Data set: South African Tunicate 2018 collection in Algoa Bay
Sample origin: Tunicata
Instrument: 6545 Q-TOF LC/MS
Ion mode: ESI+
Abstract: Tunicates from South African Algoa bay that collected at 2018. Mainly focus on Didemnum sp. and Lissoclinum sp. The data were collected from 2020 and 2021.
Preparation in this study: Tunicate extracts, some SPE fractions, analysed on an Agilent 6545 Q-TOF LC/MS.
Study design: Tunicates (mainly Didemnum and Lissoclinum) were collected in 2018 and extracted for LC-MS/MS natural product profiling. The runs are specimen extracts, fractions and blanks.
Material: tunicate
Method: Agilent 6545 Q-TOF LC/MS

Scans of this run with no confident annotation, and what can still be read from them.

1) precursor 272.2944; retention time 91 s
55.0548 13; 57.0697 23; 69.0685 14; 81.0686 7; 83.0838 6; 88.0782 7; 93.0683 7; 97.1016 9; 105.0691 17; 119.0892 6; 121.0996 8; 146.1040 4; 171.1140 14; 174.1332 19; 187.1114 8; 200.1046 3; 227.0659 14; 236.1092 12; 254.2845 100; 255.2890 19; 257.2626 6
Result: Tentatively the lipid SPB 17:0;O (C17H37NO, [M+H]+). Estimated probability 0.57.
Peaks:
m/z 254.2845 C17H36N+ (H2O lost)
m/z 97.1016 C7H13+ (C10H25NO lost)
m/z 57.0697 C4H9+
m/z 55.0548 C4H7+

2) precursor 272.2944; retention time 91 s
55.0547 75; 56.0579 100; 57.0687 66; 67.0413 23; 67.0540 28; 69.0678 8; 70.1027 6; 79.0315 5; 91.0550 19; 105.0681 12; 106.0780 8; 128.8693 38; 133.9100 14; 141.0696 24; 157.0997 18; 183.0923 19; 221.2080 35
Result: Ion formula C17H38NO+; adduct and structure open. This scan alone may not settle the call.

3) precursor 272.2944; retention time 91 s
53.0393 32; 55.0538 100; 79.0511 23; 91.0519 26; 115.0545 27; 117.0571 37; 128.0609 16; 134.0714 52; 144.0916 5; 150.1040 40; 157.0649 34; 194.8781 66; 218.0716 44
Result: Ion formula C17H38NO+; adduct and structure open. This scan alone may not settle the call.

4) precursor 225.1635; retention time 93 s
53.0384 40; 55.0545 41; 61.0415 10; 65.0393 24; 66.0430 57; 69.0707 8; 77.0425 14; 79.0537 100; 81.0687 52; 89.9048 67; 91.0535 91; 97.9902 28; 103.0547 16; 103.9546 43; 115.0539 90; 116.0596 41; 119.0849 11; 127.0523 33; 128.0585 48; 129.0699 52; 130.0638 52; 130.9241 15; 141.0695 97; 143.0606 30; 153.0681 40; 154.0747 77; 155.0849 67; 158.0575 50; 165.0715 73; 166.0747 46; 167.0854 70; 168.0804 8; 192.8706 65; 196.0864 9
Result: Ion formula C17H21+; adduct and structure open. Some main peaks are unassigned, so the spectrum may be mixed.

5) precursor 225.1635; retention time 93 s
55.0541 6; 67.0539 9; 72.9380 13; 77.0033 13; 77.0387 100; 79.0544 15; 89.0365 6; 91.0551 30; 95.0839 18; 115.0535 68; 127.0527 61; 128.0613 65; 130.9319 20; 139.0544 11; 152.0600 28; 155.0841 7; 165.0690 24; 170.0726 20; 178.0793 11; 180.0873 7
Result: Tentative composition C17H21+. Estimated probability 0.70.
Peaks:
m/z 139.0544 C11H7+ (C6H14 lost)
m/z 128.0613 C10H8+•
m/z 115.0535 C9H7+ (C8H14 lost)
m/z 91.0551 C7H7+ (C10H14 lost)
m/z 79.0544 C6H7+ (C11H14 lost)
m/z 77.0387 C6H5+ (C11H16 lost)
m/z 67.0539 C5H7+ (C12H14 lost)
m/z 55.0541 C4H7+ (C13H14 lost)

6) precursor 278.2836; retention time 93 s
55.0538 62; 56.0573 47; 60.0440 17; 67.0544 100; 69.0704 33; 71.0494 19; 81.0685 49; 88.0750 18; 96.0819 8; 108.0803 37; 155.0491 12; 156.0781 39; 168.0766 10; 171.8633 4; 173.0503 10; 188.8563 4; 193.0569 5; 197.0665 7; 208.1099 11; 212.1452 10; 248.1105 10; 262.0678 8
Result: Tentative composition C19H36N+.

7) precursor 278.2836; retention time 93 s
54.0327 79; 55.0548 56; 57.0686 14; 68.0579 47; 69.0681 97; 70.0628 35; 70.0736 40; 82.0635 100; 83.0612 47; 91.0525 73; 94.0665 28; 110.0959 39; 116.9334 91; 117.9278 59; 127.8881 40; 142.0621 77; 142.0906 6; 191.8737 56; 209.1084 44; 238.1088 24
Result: Tentative composition C19H36N+. This scan alone may not settle the call. Some main peaks are unassigned, so the spectrum may be mixed.

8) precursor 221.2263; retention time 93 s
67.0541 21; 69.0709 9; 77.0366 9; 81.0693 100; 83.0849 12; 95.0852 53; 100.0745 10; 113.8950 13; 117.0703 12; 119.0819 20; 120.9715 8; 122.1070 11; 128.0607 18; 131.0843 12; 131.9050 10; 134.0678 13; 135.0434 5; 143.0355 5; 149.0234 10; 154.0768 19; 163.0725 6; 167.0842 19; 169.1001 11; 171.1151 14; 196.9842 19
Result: Tentative composition C16H29+.

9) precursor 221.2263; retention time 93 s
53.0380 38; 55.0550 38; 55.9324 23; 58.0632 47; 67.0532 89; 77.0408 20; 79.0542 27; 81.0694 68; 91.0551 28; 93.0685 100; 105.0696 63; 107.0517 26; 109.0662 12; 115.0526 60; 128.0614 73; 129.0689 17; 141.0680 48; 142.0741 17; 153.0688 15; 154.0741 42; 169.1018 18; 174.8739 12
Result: Ion formula C16H29+; adduct and structure open. This scan alone may not settle the call.

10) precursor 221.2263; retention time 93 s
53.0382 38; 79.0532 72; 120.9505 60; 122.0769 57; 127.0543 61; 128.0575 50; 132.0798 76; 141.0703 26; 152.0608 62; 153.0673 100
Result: Ion formula C16H29+; adduct and structure open. This scan alone may not settle the call. Some main peaks are unassigned, so the spectrum may be mixed.

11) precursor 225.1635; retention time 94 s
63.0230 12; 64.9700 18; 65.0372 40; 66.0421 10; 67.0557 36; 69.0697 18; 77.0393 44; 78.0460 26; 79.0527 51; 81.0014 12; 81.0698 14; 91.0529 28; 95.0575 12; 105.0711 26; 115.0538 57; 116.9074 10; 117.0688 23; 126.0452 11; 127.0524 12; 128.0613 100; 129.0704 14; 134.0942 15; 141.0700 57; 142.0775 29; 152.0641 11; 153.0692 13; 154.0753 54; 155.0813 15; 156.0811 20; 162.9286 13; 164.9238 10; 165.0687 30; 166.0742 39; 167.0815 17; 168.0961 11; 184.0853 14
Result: Ion formula C17H21+; adduct and structure open.

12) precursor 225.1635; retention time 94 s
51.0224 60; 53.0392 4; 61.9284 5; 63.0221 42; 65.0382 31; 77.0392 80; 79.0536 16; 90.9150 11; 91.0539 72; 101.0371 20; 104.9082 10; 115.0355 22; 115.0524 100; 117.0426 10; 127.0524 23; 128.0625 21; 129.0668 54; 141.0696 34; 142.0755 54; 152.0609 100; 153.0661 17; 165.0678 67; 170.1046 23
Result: Tentative composition C17H21+.

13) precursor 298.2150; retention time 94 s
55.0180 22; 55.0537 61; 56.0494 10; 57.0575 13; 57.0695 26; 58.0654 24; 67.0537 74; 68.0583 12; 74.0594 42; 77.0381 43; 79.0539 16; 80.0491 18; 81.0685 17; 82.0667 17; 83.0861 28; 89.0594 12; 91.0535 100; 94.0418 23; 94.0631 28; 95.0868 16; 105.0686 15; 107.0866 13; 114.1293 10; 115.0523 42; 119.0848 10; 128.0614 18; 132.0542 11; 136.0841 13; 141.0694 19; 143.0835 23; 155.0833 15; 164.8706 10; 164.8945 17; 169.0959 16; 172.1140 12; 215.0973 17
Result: Candidate ion formulas, none certain: C20H28NO+, score 0.27. Small ions: 141.0694 C11H9+, 119.0848 C9H11+, 91.0535 C7H7+, 89.0594 C4H9O2+, 83.0861 C6H11+, 80.0491 C5H6N+, 79.0539 C6H7+, 77.0381 C6H5+, 74.0594 C3H8NO+, 67.0537 C5H7+, 58.0654 C3H8N+, 57.0695 C4H9+, 56.0494 C3H6N+, 55.0537 C4H7+, 55.0180 C3H3O+. Possible markers: 91.0535 (benzyl or tropylium).

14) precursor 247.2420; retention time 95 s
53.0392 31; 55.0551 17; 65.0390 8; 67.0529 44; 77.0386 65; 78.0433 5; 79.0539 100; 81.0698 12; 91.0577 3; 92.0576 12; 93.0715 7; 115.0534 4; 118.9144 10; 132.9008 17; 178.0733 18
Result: Ion formula C18H31+; adduct and structure open. This scan alone may not settle the call. Estimated probability 0.98.
Peaks:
m/z 81.0698 C6H9+ (C12H22 lost)
m/z 79.0539 C6H7+ (C12H24 lost)
m/z 77.0386 C6H5+ (C12H26 lost)
m/z 65.0390 C5H5+ (C13H26 lost)
m/z 55.0551 C4H7+ (C14H24 lost)
m/z 53.0392 C4H5+ (C14H26 lost)
Possible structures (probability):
12% octadeca-7,9,12-trien-6-ol, CCCCCC=CCC=CC=CC(O)CCCCC as [M+H-H2O]+
5% octadeca-9,12,15-trien-8-ol, CCC=CCC=CCC=CC(O)CCCCCCC as [M+H-H2O]+
3% octadeca-3,6,9,12-tetraene, CCC=CCC=CCC=CCC=CCCCCC as [M+H]+
80% other

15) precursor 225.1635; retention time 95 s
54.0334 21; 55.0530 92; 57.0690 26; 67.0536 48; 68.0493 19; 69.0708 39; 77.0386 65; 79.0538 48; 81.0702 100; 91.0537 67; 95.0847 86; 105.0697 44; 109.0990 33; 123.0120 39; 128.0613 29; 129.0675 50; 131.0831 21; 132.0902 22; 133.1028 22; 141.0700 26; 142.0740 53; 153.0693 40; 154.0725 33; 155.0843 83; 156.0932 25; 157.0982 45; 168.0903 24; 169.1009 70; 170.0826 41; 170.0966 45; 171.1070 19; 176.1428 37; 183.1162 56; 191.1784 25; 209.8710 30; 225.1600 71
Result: Losses from the precursor: C3H6 to 183.1162, C4H8 to 169.1009. Small ions: 169.1009 C13H13+, 141.0700 C11H9+, 105.0697 C8H9+, 95.0847 C7H11+, 91.0537 C7H7+, 81.0702 C6H9+, 79.0538 C6H7+, 77.0386 C6H5+, 67.0536 C5H7+. Possible markers: 91.0537 (benzyl or tropylium).
